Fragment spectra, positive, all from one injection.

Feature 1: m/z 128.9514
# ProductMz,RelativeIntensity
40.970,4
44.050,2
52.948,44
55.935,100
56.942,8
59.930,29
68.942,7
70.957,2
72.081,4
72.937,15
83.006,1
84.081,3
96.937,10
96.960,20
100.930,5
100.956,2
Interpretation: Reads as inorganic or metal-containing ion. Confidence 0.80.

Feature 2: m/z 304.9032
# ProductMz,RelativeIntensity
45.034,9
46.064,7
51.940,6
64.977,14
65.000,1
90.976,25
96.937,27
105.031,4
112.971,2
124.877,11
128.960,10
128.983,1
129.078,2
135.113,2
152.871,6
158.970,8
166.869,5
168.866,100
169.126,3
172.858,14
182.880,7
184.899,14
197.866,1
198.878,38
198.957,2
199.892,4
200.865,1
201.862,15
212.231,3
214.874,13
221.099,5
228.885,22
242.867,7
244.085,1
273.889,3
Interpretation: Reads as inorganic or metal-containing ion. Confidence 0.80.

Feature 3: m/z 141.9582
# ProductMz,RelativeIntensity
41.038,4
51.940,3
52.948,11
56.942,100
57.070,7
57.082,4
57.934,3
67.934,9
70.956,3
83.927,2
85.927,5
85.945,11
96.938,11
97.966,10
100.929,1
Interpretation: Reads as inorganic or metal-containing ion. Confidence 0.80.

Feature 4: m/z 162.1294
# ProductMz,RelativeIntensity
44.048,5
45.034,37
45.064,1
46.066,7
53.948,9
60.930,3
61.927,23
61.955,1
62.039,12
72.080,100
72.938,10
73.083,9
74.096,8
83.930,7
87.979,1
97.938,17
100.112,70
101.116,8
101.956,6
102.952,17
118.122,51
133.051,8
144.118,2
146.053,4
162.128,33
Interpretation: Fragments with one fitting formula: 100.112 C6H14N+, 72.080 C4H10N+. Formula: undetermined. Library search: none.

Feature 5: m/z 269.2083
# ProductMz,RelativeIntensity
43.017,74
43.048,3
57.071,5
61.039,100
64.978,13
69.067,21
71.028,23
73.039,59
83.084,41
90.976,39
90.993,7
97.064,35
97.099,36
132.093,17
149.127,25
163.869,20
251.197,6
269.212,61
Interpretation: Fragments with one fitting formula: 43.017 C2H3O+. Formula: undetermined. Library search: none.

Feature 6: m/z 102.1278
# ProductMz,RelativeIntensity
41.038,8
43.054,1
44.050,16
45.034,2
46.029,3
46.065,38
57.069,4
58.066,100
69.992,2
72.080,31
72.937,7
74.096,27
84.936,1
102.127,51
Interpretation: Likely Triethylamine, CCN(CC)CC (C6H15N, [M+H]+). Confidence 0.80.
Peaks:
  41.038 = C3H5+ (C3H11N lost)
  44.050 = C2H6N+ (C4H10 lost)
  46.065 = C2H8N+ (C4H8 lost)
  58.066 = C3H8N+ (C3H8 lost)
  72.080 = C4H10N+ (C2H6 lost)
  74.096 = C4H12N+ (C2H4 lost)
  102.127 = C6H16N+ precursor
Ranked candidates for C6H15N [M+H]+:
  Triethylamine, CCN(CC)CC (80%)
  something else (20%)

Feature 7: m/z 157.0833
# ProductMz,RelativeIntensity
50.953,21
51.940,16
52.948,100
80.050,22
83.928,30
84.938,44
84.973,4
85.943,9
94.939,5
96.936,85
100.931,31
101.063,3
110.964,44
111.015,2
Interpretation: Reads as inorganic or metal-containing ion. Confidence 0.80.

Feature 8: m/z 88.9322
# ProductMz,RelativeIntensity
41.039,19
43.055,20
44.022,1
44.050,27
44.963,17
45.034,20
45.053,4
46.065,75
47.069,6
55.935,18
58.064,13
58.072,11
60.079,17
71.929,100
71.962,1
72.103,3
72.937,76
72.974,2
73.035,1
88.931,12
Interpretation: Likely iron adduct ion: FeHO2+. Confidence 0.97.

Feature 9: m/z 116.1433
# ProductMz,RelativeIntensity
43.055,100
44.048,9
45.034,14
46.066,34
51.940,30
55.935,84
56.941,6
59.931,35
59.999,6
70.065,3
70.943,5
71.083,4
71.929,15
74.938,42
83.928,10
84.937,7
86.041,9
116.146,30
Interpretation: Likely formula C7H17N ([M+H]+, ion C7H18N+). Some main peaks are unassigned, so the spectrum may be mixed.

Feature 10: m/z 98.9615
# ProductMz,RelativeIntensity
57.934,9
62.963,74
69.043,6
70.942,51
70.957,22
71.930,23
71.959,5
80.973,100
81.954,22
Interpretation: Reads as inorganic or metal-containing ion. Confidence 0.80.

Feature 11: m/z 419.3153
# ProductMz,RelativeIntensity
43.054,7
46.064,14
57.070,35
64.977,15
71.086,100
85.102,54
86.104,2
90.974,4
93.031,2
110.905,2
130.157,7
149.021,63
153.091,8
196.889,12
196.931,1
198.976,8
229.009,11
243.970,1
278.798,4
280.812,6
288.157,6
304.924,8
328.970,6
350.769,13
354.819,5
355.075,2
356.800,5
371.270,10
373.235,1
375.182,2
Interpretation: Best ion formula, uncertain: C26H43O4+. This spectrum alone may not be enough to confirm it. Confidence 0.76.
Peaks:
  43.054 = C3H7+
  57.070 = C4H9+
  71.086 = C5H11+
  85.102 = C6H13+
  153.091 = C9H13O2+

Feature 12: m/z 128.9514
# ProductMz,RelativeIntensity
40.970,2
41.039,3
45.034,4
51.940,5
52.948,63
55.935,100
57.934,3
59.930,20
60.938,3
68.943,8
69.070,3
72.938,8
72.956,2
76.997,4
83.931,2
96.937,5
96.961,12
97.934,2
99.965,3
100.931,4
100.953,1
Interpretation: Reads as inorganic or metal-containing ion. Confidence 0.80.

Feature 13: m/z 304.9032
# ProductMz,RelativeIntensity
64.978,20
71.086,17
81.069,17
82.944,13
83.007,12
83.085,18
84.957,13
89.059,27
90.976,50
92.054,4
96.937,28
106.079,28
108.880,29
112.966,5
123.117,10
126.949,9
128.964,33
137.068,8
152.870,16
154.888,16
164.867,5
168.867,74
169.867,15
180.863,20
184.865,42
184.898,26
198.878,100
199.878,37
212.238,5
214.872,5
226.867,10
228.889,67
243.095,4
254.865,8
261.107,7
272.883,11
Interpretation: Reads as inorganic or metal-containing ion. Confidence 0.65.

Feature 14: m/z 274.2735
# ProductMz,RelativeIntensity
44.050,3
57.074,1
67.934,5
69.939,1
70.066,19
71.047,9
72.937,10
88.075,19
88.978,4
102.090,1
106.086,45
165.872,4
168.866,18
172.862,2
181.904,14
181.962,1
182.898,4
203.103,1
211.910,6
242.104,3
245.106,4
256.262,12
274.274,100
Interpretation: Likely formula C16H35NO2 ([M+H]+, ion C16H36NO2+). Confidence 0.85.
Peaks:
  44.050 = C2H6N+
  70.066 = C4H8N+
  88.075 = C4H10NO+
  106.086 = C4H12NO2+
  274.274 = C16H36NO2+ precursor
Ranked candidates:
  Lauryldiethanolamine, CCCCCCCCCCCCN(CCO)CCO as [M+H]+ (13%)
  Palmitic acid, CCCCCCCCCCCCCCCC(=O)O as [M+NH4]+ (12%)
  something else (75%)

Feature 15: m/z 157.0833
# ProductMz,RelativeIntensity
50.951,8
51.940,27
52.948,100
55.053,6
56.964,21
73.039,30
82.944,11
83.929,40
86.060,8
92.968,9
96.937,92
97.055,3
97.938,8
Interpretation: Reads as inorganic or metal-containing ion. Confidence 0.80.

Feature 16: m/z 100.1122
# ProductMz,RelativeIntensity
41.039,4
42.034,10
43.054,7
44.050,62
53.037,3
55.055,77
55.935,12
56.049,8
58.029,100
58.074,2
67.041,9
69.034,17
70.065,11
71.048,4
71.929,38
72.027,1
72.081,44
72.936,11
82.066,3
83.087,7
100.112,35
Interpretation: Likely formula C6H13N ([M+H]+, ion C6H14N+). Confidence 0.96.
Peaks:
  42.034 = C2H4N+ (C4H10 lost)
  43.054 = C3H7+ (C3H7N lost)
  44.050 = C2H6N+ (C4H8 lost)
  55.055 = C4H7+ (C2H7N lost)
  56.049 = C3H6N+ (C3H8 lost)
  70.065 = C4H8N+ (C2H6 lost)
  72.081 = C4H10N+ (C2H4 lost)
  100.112 = C6H14N+ precursor
Ranked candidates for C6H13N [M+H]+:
  CC1CCCCN1 (13%)
  Cyclohexylamine, NC1CCCCC1 (6%)
  2,5-dimethylpyrrolidine, CC1CCC(C)N1 (3%)
  something else (78%)

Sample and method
Source: Homo sapiens
Mass spectrometer: 6545 Q-TOF LC/MS
Data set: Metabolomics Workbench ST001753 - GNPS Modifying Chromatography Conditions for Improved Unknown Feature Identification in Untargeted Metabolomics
